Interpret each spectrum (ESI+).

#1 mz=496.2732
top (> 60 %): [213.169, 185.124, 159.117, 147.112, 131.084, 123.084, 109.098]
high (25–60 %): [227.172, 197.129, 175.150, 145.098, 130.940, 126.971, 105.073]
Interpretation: Ion formula probably C26H42NO6S+. Retention 982 s.

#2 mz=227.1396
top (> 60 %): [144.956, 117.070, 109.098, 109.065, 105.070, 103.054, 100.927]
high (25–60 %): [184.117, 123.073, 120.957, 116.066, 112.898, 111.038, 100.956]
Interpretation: Ion formula probably C11H19N2O3+. The call may need more than this one scan. Much of the strong signal is not assigned to this ion. Retention 976 s.

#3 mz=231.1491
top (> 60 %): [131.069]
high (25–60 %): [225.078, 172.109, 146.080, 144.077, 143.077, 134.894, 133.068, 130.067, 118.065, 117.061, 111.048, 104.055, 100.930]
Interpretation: Ion formula probably C14H19N2O+. This scan alone may not settle the call. Much of the strong signal is not assigned to this ion. Retention 965 s.

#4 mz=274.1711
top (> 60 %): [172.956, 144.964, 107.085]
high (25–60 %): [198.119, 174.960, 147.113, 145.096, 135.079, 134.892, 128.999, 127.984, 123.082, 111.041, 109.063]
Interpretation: No annotation. Retention 985 s.

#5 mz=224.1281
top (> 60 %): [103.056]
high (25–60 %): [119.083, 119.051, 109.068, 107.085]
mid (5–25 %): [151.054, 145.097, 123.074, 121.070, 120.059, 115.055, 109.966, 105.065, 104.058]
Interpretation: Ion formula probably C12H18NO3+. Much of the strong signal is not assigned to this ion. Retention 964 s.

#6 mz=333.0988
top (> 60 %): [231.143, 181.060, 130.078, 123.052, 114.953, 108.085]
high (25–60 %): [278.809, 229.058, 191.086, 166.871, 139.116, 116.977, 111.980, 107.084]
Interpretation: No annotation. Retention 970 s.

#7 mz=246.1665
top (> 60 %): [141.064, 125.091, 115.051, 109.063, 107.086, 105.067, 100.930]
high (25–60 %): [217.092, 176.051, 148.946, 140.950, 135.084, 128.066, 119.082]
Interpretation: No confident match or formula. Retention 978 s.

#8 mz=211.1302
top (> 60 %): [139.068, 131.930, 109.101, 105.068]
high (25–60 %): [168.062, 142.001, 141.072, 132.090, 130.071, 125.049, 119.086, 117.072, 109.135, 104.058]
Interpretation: Unknown. Retention 977 s.

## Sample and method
Listed for the study as a whole: rat, mouse
Instrument: 6530 QTOF/MS
Preparation in this study: Plasma samples from orally dosed animals analysed by LC-MS/MS on an Agilent 6530 QTOF.
Time: 4 h
Material: plasma
Data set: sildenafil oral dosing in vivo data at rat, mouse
